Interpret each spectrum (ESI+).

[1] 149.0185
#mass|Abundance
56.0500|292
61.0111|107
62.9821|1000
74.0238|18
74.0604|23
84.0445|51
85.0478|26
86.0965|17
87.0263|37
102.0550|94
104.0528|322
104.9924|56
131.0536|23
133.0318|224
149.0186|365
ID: Formula: undetermined. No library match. Elutes at 0.4 min.

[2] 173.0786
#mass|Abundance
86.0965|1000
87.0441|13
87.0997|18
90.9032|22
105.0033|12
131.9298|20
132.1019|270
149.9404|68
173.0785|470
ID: Likely inorganic or metal-containing ion. This scan alone may not settle the call. Confidence 0.78. Elutes at 0.4 min.

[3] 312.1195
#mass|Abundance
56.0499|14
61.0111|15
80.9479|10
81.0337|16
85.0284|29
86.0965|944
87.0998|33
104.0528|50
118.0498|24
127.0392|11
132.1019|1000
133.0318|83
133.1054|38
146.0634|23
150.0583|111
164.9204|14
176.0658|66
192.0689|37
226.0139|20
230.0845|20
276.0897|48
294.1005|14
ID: Low-mass fragments fit 132.1019 C6H14NO2+, 86.0965 C5H12N+. Commonly read as 86.0965 (leucine or isoleucine immonium), though other structures fit. Formula: undetermined. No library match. Elutes at 0.4 min.

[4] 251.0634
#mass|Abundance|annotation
62.9822|213|
72.0809|58|C4H10N+
82.9449|295|
86.0967|57|
96.9219|77|
98.9189|156|
113.0596|210|C6H9O2+
118.9717|77|
124.9522|210|
134.0325|146|
135.0165|1000|C4H4N2NaO2+
139.0367|151|C5H8NaO3+
142.9629|208|
142.9782|78|
161.0124|204|
163.0182|59|
165.0153|65|C6H6NaO4+
168.9786|76|
176.0661|298|
179.0223|60|
183.0150|83|
189.0335|90|
191.0420|359|C7H8N2NaO3+
191.0756|68|
192.0399|414|C8H9NaO4+•
193.0449|87|
194.0219|67|
251.0622|329|precursor
ID: Likely formula C9H12N2O5 ([M+Na]+, ion C9H12N2NaO5+). This scan alone may not settle the call. Confidence 0.91. Elutes at 0.4 min.
Structure candidates for C9H12N2O5 [M+Na]+, most likely first: deoxyuridine, O=c1ccn(C2CC(O)C(CO)O2)c(=O)[nH]1, p=0.24; not listed, p=0.76

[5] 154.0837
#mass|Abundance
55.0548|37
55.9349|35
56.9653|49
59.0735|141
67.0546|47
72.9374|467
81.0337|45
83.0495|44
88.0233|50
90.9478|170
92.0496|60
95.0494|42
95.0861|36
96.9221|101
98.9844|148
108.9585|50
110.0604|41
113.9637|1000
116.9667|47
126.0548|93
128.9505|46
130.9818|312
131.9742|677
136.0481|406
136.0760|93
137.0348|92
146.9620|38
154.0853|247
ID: The ion is C6H13NNaO2+. This ion alone may not settle the call. Elutes at 0.4 min.

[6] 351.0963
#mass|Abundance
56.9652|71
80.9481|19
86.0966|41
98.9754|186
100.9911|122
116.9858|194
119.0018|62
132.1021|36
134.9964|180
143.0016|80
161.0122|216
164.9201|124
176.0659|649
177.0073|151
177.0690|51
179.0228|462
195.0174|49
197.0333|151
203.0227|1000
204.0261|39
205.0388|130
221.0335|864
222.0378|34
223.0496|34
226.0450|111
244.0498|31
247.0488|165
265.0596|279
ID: Likely calcium adduct ion: CaC12H23O9+. Confidence 0.80. Elutes at 0.4 min.

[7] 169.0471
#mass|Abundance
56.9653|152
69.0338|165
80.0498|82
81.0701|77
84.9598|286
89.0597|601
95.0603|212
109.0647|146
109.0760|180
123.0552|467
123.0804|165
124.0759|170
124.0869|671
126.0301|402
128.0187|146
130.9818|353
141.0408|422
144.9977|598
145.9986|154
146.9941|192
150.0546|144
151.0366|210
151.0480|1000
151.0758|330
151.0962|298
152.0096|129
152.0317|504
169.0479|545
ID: Ion formula probably C6H10NaO4+. Much of the strong signal is not assigned to this ion. Elutes at 0.4 min.

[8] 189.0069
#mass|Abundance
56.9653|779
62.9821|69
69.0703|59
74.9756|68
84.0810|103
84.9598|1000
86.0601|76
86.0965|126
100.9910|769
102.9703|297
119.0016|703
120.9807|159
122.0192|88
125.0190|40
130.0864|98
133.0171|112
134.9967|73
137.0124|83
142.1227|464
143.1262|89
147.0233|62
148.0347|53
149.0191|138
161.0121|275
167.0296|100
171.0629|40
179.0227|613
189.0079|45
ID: Likely calcium adduct ion: CaC5H9O5+. Confidence 0.97. Elutes at 0.4 min.

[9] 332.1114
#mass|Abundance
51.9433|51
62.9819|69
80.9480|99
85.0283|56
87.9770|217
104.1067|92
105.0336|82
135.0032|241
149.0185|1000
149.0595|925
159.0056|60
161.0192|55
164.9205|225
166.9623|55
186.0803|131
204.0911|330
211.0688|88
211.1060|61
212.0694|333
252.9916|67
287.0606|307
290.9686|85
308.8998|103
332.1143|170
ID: Low-mass fragments fit 104.1067 C5H14NO+, 85.0283 C4H5O2+. Formula: undetermined. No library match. Elutes at 0.4 min.

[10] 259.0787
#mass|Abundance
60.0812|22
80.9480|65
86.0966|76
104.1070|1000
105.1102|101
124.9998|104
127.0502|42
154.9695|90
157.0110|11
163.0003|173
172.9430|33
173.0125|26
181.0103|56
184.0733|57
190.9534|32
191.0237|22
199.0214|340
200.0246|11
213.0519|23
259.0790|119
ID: Formula: undetermined. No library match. Elutes at 0.4 min.

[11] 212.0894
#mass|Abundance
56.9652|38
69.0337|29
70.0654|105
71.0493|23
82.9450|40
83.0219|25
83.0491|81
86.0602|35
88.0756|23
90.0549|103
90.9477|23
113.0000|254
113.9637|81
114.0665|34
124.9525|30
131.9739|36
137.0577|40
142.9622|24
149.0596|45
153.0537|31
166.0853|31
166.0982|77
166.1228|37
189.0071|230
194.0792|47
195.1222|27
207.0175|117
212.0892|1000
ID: The ion is C8H15NNaO4+. This ion alone may not settle the call. Elutes at 0.4 min.

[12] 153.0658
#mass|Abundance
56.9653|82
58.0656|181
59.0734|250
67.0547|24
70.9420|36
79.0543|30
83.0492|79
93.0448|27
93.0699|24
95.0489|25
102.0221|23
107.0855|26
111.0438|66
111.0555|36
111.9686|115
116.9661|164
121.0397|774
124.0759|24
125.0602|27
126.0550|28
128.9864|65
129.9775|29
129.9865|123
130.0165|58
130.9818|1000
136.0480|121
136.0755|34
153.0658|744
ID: Likely formula C7H8N2O2 ([M+H]+, ion C7H9N2O2+). Elutes at 0.5 min.

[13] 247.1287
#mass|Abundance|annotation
55.0547|17|
72.0810|1000|C4H10N+ valine immonium
73.0842|24|
84.0445|432|C4H6NO+
84.0809|15|
85.0284|11|
86.0965|20|
102.0550|13|
118.0862|861|C5H12NO2+ (*NC(C(=O)O)C(C)C)
119.0898|26|
130.0499|204|C5H8NO3+ (*C(=O)CCC(N)C(=O)O)
132.0655|16|
133.0686|15|
156.1020|54|C8H14NO2+
184.0969|310|C9H14NO3+
185.1003|18|
229.1189|15|
230.1024|178|C10H16NO5+
230.1391|14|
231.1067|12|
247.1290|206|precursor
ID: [M+H]+ of C10H18N2O5, probably gamma-glutamylvaline, CC(C)C(NC(=O)CCC(N)C(=O)O)C(=O)O. Class: Carboxylic acids and derivatives. Confidence 0.71. Elutes at 0.5 min.
Structure candidates for C10H18N2O5 [M+H]+, most likely first: gamma-glutamylvaline, CC(C)C(NC(=O)CCC(N)C(=O)O)C(=O)O, p=0.71; 2-amino-5-[[(1S)-1-carboxybutyl]amino]-5-oxopentanoic acid, CCCC(NC(=O)CCC(N)C(=O)O)C(=O)O, p=0.04; not listed, p=0.25

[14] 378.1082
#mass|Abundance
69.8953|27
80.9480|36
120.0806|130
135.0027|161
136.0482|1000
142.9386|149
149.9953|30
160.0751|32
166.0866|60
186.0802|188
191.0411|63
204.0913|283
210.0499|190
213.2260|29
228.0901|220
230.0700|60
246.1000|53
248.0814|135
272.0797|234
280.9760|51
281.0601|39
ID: Low-mass fragments fit 166.0866 C9H12NO2+, 120.0806 C8H10N+. Formula: undetermined. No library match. Elutes at 0.5 min.

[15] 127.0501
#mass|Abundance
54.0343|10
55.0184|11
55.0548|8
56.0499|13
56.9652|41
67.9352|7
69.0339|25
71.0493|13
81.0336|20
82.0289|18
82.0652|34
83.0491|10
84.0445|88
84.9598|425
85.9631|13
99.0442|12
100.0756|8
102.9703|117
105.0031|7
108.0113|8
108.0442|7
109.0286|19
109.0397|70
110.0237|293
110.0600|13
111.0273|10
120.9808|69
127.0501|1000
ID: The ion is C5H7N2O2+. This scan alone may not settle the call. Elutes at 0.5 min.
